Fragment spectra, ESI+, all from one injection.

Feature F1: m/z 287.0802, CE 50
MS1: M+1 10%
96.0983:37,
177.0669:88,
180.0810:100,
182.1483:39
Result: Best ion formula, uncertain: C9H21O6P2+. This scan alone may not settle the call. tR 759 s.

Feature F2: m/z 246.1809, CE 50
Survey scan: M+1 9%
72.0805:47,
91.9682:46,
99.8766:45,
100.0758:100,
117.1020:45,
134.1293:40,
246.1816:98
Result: Ion formula C11H24N3O3+; adduct and structure open. This scan alone may not settle the call. Confidence 0.95. tR 755 s.
Assigned peaks: 246.1816: precursor; 134.1293: C5H16N3O+ loss of C6H8O2; 117.1020: C5H13N2O+ loss of C6H11NO2; 100.0758: C5H10NO+ loss of C6H14N2O2; 72.0805: C4H10N+ loss of C7H14N2O3

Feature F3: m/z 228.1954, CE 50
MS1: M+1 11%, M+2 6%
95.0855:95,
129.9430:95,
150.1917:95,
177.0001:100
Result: Ion formula C13H26NO2+; adduct and structure open. Much of the strong signal is not assigned to this ion. tR 758 s.

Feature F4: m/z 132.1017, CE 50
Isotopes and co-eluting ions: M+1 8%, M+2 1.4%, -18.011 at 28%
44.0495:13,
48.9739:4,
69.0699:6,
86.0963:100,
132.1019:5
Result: [M+H]+ of C6H13NO2; probably Leucine, CC(C)CC(N)C(=O)O or a near isomer. Confidence 0.82. tR 757 s.
Candidates for C6H13NO2 [M+H]+, with the chance of each: Leucine, CC(C)CC(N)C(=O)O (0.82); other (0.18)
Assigned peaks: 132.1019: precursor; 86.0963: C5H12N+ loss of CH2O2; 69.0699: C5H9+ loss of CH5NO2; 44.0495: C2H6N+ loss of C4H8O2

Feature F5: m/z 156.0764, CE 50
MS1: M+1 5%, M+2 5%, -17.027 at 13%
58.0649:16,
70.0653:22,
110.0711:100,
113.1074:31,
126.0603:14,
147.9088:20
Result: [M+H]+ of C6H9N3O2, probably histidine, NC(Cc1c[nH]cn1)C(=O)O. Confidence 0.80. tR 759 s.
Candidates for C6H9N3O2 [M+H]+, with the chance of each: histidine, NC(Cc1c[nH]cn1)C(=O)O (0.80); other (0.20)
Assigned peaks: 110.0711: C5H8N3+ histidine immonium; 70.0653: C4H8N+ loss of C2H2N2O2; 58.0649: C3H8N+ loss of C3H2N2O2

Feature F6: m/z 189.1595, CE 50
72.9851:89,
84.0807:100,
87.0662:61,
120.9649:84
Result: Best ion formula, uncertain: C9H21N2O2+. Much of the strong signal is not assigned to this ion. The spectrum may be mixed. tR 756 s.

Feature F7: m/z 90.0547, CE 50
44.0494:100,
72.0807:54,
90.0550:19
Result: Tentatively Alanine, CC(N)C(=O)O (C3H7NO2, [M+H]+). Confidence 0.50. tR 760 s.
Candidates for C3H7NO2 [M+H]+, with the chance of each: Alanine, CC(N)C(=O)O (0.50); Sarcosine, CNCC(=O)O (0.13); other (0.37)
Assigned peaks: 90.0550: precursor; 44.0494: C2H6N+ loss of CH2O2

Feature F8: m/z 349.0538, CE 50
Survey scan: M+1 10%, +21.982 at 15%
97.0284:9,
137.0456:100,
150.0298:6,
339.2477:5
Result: [M+H]+ of C10H13N4O8P; probably Inosine-5'-monophosphate, O=c1nc[nH]c2c1ncn2C1OC(COP(=O)(O)O)C(O)C1O or a near isomer. Confidence 0.83. tR 758 s.
Candidates for C10H13N4O8P [M+H]+, with the chance of each: Inosine-5'-monophosphate, O=c1nc[nH]c2c1ncn2C1OC(COP(=O)(O)O)C(O)C1O (0.48); Inosine 2'-phosphate, O=c1nc[nH]c2c1ncn2C1OC(CO)C(O)C1OP(=O)(O)O (0.06); O=P(O)(O)OCC1OC(n2cnc3nc(O)ncc32)C(O)C1O (0.04); inosine 3'-monophosphate, O=P(O)(O)OC1C(CO)OC(n2cnc3c(O)ncnc32)C1O (0.03); other (0.39)
Assigned peaks: 150.0298: C6H4N3O2+ loss of C4H10NO6P; 137.0456: C5H5N4O+; 97.0284: C5H5O2+

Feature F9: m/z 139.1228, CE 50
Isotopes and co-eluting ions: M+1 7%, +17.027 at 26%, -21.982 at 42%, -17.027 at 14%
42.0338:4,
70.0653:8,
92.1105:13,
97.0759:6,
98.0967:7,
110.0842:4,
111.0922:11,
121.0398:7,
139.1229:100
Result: Ion formula C8H15N2+; adduct and structure open. Confidence 1.00. tR 760 s.
Assigned peaks: 139.1229: precursor; 111.0922: C6H11N2+ loss of C2H4; 98.0967: C6H12N+ loss of C2H3N; 97.0759: C5H9N2+ loss of C3H6; 70.0653: C4H8N+ loss of C4H7N; 42.0338: C2H4N+ loss of C6H11N

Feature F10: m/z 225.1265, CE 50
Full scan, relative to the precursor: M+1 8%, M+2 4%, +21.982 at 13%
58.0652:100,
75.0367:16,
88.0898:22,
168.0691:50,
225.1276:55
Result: Best ion formula, uncertain: C8H21N2O3S+. Confidence 0.83. tR 760 s.
Assigned peaks: 225.1276: precursor; 168.0691: C5H14NO3S+ loss of C3H7N; 58.0652: C3H8N+ loss of C5H13NO3S

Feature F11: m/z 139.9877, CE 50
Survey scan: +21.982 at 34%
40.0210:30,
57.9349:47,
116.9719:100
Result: Reads as inorganic or metal-containing ion. This scan alone may not settle the call. Confidence 0.78. tR 757 s.

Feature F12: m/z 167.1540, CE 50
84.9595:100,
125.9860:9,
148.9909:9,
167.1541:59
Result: Best ion formula, uncertain: C10H19N2+. Much of the strong signal is not assigned to this ion. The spectrum may be mixed. tR 757 s.

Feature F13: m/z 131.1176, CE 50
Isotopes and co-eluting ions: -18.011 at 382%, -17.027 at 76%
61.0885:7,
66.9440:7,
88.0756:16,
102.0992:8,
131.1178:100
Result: Ion C6H15N2O+, likely [M+H]+ of C6H14N2O; structure open. tR 757 s.

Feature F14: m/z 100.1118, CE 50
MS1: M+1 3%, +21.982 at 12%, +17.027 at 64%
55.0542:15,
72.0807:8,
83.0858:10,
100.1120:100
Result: Ion C6H14N+, likely [M+H]+ of C6H13N; structure open. Confidence 0.88. tR 757 s.
Candidates for C6H13N [M+H]+, with the chance of each: Cyclohexylamine, NC1CCCCC1 (0.12); 2,2,3,3-tetramethylaziridine, CC1(C)NC1(C)C (0.04); other (0.84)
Assigned peaks: 100.1120: precursor; 83.0858: C6H11+ loss of NH3; 72.0807: C4H10N+ loss of C2H4; 55.0542: C4H7+ loss of C2H7N

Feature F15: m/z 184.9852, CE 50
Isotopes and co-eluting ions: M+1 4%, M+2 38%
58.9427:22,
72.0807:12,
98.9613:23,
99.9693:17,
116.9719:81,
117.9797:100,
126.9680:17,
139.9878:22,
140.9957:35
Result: Reads as inorganic or metal-containing ion. Confidence 0.80. tR 757 s.

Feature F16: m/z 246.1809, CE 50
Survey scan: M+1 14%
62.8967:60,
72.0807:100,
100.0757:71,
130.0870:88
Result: Best ion formula, uncertain: C11H24N3O3+. Confidence 0.83. tR 760 s.
Candidates for C11H23N3O3 [M+H]+, with the chance of each: CC(=O)NCCCNCCCCNC(=O)CO (in silico) (0.07); Valyllysine, CC(C)C(N)C(=O)NC(CCCCN)C(=O)O (0.06); other (0.87)
Assigned peaks: 130.0870: C6H12NO2+ loss of C5H12N2O; 100.0757: C5H10NO+ loss of C6H14N2O2; 72.0807: C4H10N+ loss of C7H14N2O3

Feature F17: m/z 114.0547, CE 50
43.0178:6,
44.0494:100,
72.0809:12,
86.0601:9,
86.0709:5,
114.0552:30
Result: Ion formula C5H8NO2+; adduct and structure open. Confidence 1.00. The spectrum may be mixed. tR 757 s.
Candidates, with the chance of each: N-acetylalanine, CC(=O)NC(C)C(=O)O as [M+H-H2O]+ (0.27); 1-methylpyrrole-2,4-diol, Cn1cc(O)cc1O as [M+H]+ (0.04); other (0.69)
Assigned peaks: 114.0552: precursor; 86.0601: C4H8NO+ loss of CO; 44.0494: C2H6N+ loss of C3H2O2; 43.0178: C2H3O+ loss of C3H5NO

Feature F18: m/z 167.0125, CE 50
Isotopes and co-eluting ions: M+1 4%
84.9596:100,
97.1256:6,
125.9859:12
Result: Reads as inorganic or metal-containing ion. This scan alone may not settle the call. Confidence 0.78. tR 756 s.

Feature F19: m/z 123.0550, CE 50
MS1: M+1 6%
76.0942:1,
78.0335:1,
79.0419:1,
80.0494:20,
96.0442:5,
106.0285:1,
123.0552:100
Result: [M+H]+ of C6H6N2O, probably Nicotinamide, NC(=O)c1cccnc1. Confidence 0.71. tR 756 s.
Candidates for C6H6N2O [M+H]+, with the chance of each: Nicotinamide, NC(=O)c1cccnc1 (0.71); other (0.29)
Assigned peaks: 123.0552: precursor; 106.0285: C6H4NO+ loss of NH3; 96.0442: C5H6NO+ loss of HCN; 80.0494: C5H6N+ loss of HNCO; 78.0335: C5H4N+ loss of CH3NO

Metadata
MS platform: Thermo Orbitrap Exploris 240
Run type: pooled QC
Run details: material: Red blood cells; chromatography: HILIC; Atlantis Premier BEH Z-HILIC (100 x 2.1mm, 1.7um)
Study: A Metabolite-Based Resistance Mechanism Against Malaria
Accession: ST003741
